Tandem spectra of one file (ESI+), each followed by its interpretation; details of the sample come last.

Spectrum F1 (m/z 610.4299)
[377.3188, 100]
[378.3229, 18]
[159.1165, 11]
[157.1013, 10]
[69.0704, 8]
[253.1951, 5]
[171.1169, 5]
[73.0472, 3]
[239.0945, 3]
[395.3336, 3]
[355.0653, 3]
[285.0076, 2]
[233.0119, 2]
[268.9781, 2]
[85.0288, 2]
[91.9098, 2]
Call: C34H60NO8+; most likely C34H56O8 as [M+NH4]+. No structure assigned. Some main peaks are unassigned, so the spectrum may be mixed. tR 9.7 min.

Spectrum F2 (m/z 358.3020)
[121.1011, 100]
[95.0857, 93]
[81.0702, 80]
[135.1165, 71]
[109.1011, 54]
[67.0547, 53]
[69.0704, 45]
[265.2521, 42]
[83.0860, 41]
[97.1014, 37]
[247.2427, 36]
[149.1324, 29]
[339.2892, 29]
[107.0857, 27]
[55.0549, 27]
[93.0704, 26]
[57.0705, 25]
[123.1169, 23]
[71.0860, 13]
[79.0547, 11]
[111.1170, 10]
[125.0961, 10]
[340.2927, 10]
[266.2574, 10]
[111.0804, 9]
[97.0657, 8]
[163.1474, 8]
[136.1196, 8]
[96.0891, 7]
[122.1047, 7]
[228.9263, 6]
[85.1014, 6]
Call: Likely the lipid MG 18:1 (C21H40O4, [M+H]+). The selected precursor is its M+1 isotope peak. tR 9.9 min.

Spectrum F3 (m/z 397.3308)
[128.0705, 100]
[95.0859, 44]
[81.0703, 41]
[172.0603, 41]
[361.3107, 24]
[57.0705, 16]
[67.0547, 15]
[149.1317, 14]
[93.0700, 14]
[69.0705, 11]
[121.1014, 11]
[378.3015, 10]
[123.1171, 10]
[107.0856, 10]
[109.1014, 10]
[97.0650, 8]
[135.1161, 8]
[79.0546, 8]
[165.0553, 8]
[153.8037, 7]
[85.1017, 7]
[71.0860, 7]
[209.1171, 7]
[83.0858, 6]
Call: Best ion formula, uncertain: C24H45O4+. A better scan would help confirm this. tR 9.5 min.
Assigned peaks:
  57.0705: C4H9+
  67.0547: C5H7+
  69.0705: C5H9+
  71.0860: C5H11+
  79.0546: C6H7+
  81.0703: C6H9+
  83.0858: C6H11+
  85.1017: C6H13+
  93.0700: C7H9+
  95.0859: C7H11+
  97.0650: C6H9O+
  107.0856: C8H11+
  109.1014: C8H13+
  121.1014: C9H13+
  123.1171: C9H15+
  135.1161: C10H15+
  149.1317: C11H17+
  209.1171: C12H17O3+
  361.3107: C24H41O2+ (loss of 2 H2O)

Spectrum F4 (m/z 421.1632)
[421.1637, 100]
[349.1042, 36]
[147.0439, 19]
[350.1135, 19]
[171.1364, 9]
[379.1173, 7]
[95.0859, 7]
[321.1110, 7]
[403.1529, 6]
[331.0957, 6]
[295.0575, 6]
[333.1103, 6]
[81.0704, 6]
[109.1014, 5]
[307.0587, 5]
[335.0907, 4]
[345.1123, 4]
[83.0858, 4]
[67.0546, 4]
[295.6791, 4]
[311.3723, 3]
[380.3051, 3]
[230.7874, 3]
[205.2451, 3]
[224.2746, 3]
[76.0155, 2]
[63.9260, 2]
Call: Best ion formula, uncertain: C25H25O6+. Class: Isoflavonoids. tR 9.5 min.
Assigned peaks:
  67.0546: C5H7+
  81.0704: C6H9+
  83.0858: C6H11+
  95.0859: C7H11+
  109.1014: C8H13+
  147.0439: C9H7O2+
  307.0587: C18H11O5+
  321.1110: C20H17O4+
  331.0957: C21H15O4+ (loss of C4H10O2)
  333.1103: C21H17O4+ (loss of C4H8O2)
  335.0907: C20H15O5+ (loss of C5H10O)
  345.1123: C22H17O4+ (loss of C3H8O2)
  350.1135: C21H18O5+•
  379.1173: C22H19O6+ (loss of C3H6)
  403.1529: C25H23O5+ (loss of H2O)
  421.1637: C25H25O6+ (precursor)
Possible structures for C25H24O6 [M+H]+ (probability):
  CC1(C)C=Cc2c(c3c(c4c(=O)c(-c5ccc(O)cc5)coc24)OC(C(C)(C)O)C3)O1, p=16%
  yinyanghuo A, C=C(C)C(O)Cc1cc(-c2cc(=O)c3c(O)cc(O)cc3o2)cc2c1OC(C)(C)C=C2, p=7%
  CC1(C)C=Cc2c(cc3occ(-c4ccc5c(c4)CC(C(C)(C)O)O5)c(=O)c3c2O)O1, p=5%
  other, p=72%

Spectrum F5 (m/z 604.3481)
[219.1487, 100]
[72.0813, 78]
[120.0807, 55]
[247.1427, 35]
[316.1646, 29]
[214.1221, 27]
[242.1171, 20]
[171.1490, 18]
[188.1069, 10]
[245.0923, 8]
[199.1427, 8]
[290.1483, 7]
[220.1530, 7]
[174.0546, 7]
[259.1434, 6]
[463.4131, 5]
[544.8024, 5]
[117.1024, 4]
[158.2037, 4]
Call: [M+H]+ of C34H45N5O5; a weak lead is Nidulanin A, C=CC(C)(C)Nc1ccccc1C(=O)CC1NC(=O)C(C(C)C)NC(=O)C(C(C)C)NC(=O)C(Cc2ccccc2)NC1=O or something close to it. tR 9.8 min.
Assigned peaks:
  72.0813: C4H10N+
  117.1024: C5H13N2O+
  120.0807: C8H10N+
  171.1490: C9H19N2O+
  174.0546: C10H8NO2+
  188.1069: C12H14NO+
  214.1221: C14H16NO+
  219.1487: C13H19N2O+
  242.1171: C15H16NO2+
  245.0923: C13H13N2O3+
  259.1434: C15H19N2O2+
  290.1483: C15H20N3O3+
  316.1646: C17H22N3O3+
Possible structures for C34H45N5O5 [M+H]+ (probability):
  Nidulanin A, C=CC(C)(C)Nc1ccccc1C(=O)CC1NC(=O)C(C(C)C)NC(=O)C(C(C)C)NC(=O)C(Cc2ccccc2)NC1=O, p=54%
  C=CC(C)(C)Nc1ccccc1C(=O)CC1NC(=O)C(Cc2ccccc2)NC(=O)C(C(C)C)NC(=O)C(C(C)C)NC1=O, p=5%
  other, p=41%

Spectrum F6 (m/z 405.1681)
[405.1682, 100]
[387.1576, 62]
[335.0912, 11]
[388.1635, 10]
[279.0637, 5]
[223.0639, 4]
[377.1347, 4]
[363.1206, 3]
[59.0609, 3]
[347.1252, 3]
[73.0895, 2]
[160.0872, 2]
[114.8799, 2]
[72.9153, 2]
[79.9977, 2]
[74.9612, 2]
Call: Precursor loses H2O to 387.1576. Low-mass fragments fit 59.0609 C2H7N2+. tR 10.1 min.

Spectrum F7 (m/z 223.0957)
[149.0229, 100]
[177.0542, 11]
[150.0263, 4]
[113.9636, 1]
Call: Likely Diethyl phthalate, CCOC(=O)c1ccccc1C(=O)OCC (C12H14O4, [M+H]+). A better scan would help confirm this. tR 9.4 min.
Assigned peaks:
  149.0229: C8H5O3+ (loss of C4H10O)
  177.0542: C10H9O3+ (loss of C2H6O)
Possible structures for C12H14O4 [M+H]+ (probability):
  Diethyl phthalate, CCOC(=O)c1ccccc1C(=O)OCC, p=80%
  other, p=20%

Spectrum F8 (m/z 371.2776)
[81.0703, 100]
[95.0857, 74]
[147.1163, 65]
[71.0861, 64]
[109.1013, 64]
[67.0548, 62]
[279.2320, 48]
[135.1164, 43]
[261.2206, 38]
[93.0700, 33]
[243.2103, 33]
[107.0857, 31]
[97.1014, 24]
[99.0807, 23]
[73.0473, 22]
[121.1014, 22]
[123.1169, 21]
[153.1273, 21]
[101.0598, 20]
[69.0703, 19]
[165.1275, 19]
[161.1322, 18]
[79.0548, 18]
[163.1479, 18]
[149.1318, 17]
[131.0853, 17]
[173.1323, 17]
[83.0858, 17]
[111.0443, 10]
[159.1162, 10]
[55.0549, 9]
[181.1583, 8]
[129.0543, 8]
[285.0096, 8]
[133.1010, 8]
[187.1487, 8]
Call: Ion formula C21H39O5+; adduct and structure open. tR 9.6 min.
Assigned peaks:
  55.0549: C4H7+
  67.0548: C5H7+
  69.0703: C5H9+
  71.0861: C5H11+
  79.0548: C6H7+
  81.0703: C6H9+
  83.0858: C6H11+
  93.0700: C7H9+
  95.0857: C7H11+
  97.1014: C7H13+
  99.0807: C6H11O+
  101.0598: C5H9O2+
  107.0857: C8H11+
  109.1013: C8H13+
  111.0443: C6H7O2+
  121.1014: C9H13+
  123.1169: C9H15+
  129.0543: C6H9O3+
  131.0853: C10H11+
  133.1010: C10H13+
  135.1164: C10H15+
  147.1163: C11H15+
  149.1318: C11H17+
  153.1273: C10H17O+
  159.1162: C12H15+
  161.1322: C12H17+
  163.1479: C12H19+
  165.1275: C11H17O+
  173.1323: C13H17+
  181.1583: C12H21O+
  187.1487: C14H19+
  243.2103: C18H27+
  261.2206: C18H29O+
  279.2320: C18H31O2+ (loss of C3H8O3)

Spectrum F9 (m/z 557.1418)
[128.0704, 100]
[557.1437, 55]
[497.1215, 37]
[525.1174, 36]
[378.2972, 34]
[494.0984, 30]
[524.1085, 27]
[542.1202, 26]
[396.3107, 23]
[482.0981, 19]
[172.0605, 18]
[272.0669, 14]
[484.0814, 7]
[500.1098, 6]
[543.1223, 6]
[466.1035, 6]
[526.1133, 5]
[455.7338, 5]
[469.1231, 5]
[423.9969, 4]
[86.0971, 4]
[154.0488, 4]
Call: Precursor loses CH4O to 525.1174, C2H4O2 to 497.1215. tR 9.5 min.

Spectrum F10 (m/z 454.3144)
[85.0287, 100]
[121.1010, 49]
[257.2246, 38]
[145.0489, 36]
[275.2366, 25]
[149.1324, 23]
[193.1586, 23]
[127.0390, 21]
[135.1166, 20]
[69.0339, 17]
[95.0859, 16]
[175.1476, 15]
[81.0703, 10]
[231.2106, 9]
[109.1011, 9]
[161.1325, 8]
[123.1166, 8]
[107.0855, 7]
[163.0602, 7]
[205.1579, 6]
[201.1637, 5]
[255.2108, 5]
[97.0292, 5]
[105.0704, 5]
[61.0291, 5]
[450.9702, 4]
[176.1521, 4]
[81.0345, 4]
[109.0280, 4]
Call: C25H44NO6+; most likely C25H40O6 as [M+NH4]+. No structure assigned. tR 9.4 min.
Assigned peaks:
  61.0291: C2H5O2+
  69.0339: C4H5O+
  81.0703: C6H9+
  85.0287: C4H5O2+
  95.0859: C7H11+
  97.0292: C5H5O2+
  105.0704: C8H9+
  107.0855: C8H11+
  109.1011: C8H13+
  121.1010: C9H13+
  123.1166: C9H15+
  127.0390: C6H7O3+
  135.1166: C10H15+
  145.0489: C6H9O4+
  149.1324: C11H17+
  161.1325: C12H17+
  163.0602: C6H11O5+
  175.1476: C13H19+
  193.1586: C13H21O+
  201.1637: C15H21+
  205.1579: C14H21O+
  231.2106: C17H27+
  257.2246: C19H29+
  275.2366: C19H31O+

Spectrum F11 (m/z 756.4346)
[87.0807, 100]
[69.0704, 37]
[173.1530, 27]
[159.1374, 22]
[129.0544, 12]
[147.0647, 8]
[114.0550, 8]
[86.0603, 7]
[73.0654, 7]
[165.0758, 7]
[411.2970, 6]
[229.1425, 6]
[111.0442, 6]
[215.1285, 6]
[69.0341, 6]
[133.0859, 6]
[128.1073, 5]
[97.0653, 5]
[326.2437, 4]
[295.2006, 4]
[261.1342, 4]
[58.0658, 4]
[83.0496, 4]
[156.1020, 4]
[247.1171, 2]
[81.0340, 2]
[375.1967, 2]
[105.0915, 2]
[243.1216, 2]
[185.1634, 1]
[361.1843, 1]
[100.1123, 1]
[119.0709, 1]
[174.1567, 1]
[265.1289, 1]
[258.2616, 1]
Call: [M+NH4]+ of C35H62O16; a weak lead is CCC(C)C(O)C(=O)OC(C(=O)OC(C(=O)OC(C(=O)OC(C(=O)OCC(O)C(O)C(O)C(O)CO)C(C)C)C(C)CC)C(C)CC)C(C)CC or something close to it. Class: Peptidomimetics. tR 9.4 min.
Assigned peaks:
  69.0341: C4H5O+
  69.0704: C5H9+
  73.0654: C4H9O+
  83.0496: C5H7O+
  87.0807: C5H11O+
  97.0653: C6H9O+
  111.0442: C6H7O2+
  129.0544: C6H9O3+
  133.0859: C6H13O3+
  147.0647: C6H11O4+
  159.1374: C9H19O2+
  165.0758: C6H13O5+
  173.1530: C10H21O2+
  215.1285: C11H19O4+
  229.1425: C12H21O4+
  261.1342: C12H21O6+
Possible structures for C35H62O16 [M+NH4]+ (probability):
  CCC(C)C(O)C(=O)OC(C(=O)OC(C(=O)OC(C(=O)OC(C(=O)OCC(O)C(O)C(O)C(O)CO)C(C)C)C(C)CC)C(C)CC)C(C)CC, p=37%
  other, p=63%

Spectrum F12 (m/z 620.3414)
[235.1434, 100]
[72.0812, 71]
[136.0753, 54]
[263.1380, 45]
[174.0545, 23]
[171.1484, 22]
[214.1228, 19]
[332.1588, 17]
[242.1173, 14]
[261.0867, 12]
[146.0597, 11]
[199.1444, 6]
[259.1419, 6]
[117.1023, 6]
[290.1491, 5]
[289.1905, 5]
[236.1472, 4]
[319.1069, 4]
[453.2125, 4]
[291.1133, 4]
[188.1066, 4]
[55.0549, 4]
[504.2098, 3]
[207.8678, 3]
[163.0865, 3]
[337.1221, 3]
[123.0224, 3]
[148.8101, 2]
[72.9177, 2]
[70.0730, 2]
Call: C34H46N5O6+; most likely C34H45N5O6 as [M+H]+. No structure assigned. Class: Carboxylic acids and derivatives. tR 9.4 min.
Assigned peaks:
  72.0812: C4H10N+
  117.1023: C5H13N2O+
  136.0753: C8H10NO+
  146.0597: C9H8NO+
  171.1484: C9H19N2O+
  174.0545: C10H8NO2+
  199.1444: C10H19N2O2+
  214.1228: C14H16NO+
  235.1434: C13H19N2O2+
  242.1173: C15H16NO2+
  261.0867: C13H13N2O4+
  263.1380: C14H19N2O3+
  289.1905: C17H25N2O2+
  290.1491: C15H20N3O3+
  319.1069: C19H15N2O3+
  332.1588: C17H22N3O4+
Possible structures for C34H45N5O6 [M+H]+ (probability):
  C=CC(C)(C)Nc1ccccc1C(=O)CC1NC(=O)C(C(C)C)NC(=O)C(C(C)C)NC(=O)C(Cc2ccc(O)cc2)NC1=O (in silico), p=12%
  other, p=88%

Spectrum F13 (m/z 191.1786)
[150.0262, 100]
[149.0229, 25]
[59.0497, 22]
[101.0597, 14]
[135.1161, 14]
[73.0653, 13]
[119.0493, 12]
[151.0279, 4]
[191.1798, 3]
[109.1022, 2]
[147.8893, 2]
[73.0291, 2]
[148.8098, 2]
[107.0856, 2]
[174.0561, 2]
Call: Best ion formula, uncertain: C14H23+. Another ion of the same compound would help confirm this. Some main peaks are unassigned, so the spectrum may be mixed. tR 10.0 min.

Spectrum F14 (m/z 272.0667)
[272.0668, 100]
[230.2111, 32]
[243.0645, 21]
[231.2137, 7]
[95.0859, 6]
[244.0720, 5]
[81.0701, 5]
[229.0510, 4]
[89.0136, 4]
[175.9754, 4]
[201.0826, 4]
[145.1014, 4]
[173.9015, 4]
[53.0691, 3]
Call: Best ion formula, uncertain: C16H11NNaO2+. tR 9.5 min.

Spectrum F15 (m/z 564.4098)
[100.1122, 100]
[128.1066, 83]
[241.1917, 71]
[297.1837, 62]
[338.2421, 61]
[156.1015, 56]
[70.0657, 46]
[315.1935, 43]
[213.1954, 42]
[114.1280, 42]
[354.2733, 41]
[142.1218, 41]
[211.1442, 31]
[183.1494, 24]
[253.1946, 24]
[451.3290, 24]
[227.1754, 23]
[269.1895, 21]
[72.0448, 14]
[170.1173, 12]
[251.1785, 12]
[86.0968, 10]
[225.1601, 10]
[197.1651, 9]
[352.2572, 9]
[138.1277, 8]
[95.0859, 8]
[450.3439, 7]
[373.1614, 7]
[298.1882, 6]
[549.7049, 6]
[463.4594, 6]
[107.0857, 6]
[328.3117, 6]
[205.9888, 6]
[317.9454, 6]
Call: C30H54N5O5+; most likely C30H53N5O5 as [M+H]+. No structure assigned. Class: Carboxylic acids and derivatives. tR 9.4 min.
Assigned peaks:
  70.0657: C4H8N+
  72.0448: C3H6NO+
  86.0968: C5H12N+
  95.0859: C7H11+
  100.1122: C6H14N+
  107.0857: C8H11+
  114.1280: C7H16N+
  128.1066: C7H14NO+
  138.1277: C9H16N+
  142.1218: C8H16NO+
  156.1015: C8H14NO2+
  170.1173: C9H16NO2+
  183.1494: C10H19N2O+
  197.1651: C11H21N2O+
  211.1442: C11H19N2O2+
  213.1954: C12H25N2O+
  225.1601: C12H21N2O2+
  227.1754: C12H23N2O2+
  241.1917: C13H25N2O2+
  251.1785: C19H23+
  253.1946: C19H25+
  269.1895: C19H25O+
  297.1837: C20H25O2+
  338.2421: C18H32N3O3+
  352.2572: C19H34N3O3+
  354.2733: C19H36N3O3+
  450.3439: C24H44N5O3+
Possible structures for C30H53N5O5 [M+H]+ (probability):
  CCC(C)C1NC(=O)C(CC(C)C)NC(=O)C(CC(C)C)N(C)C(=O)C(CC(C)C)NC(=O)C2CCCN2C1=O (in silico), p=5%
  CCC(C)C1C(=O)N(C)C(CC(C)C)C(=O)NC(C(C)C)C(=O)N2CCCC2C(=O)NC(CC(C)C)C(=O)N1C (in silico), p=5%
  CCC(C)C1NC(=O)C(CC(C)C)NC(=O)C2CCCN2C(=O)C(CC(C)C)N(C)C(=O)C(C(C)C)N(C)C1=O (in silico), p=4%
  CCC(C)C1NC(=O)C(CC(C)C)NC(=O)C(CC(C)C)N(C)C(=O)C2CCCN2C(=O)C(CC(C)C)NC1=O (in silico), p=3%
  other, p=83%

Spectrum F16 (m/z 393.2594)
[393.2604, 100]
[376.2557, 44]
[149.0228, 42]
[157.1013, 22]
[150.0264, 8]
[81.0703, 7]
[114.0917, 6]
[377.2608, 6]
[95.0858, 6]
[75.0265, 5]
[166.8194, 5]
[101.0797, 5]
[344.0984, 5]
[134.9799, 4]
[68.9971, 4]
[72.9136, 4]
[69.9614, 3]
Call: Ion formula C21H38NaO5+; adduct and structure open. Another ion of the same compound would help confirm this. tR 9.6 min.

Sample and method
The study covers: Bacteria, Fungi
Instrument: Q Exactive Plus
Sample: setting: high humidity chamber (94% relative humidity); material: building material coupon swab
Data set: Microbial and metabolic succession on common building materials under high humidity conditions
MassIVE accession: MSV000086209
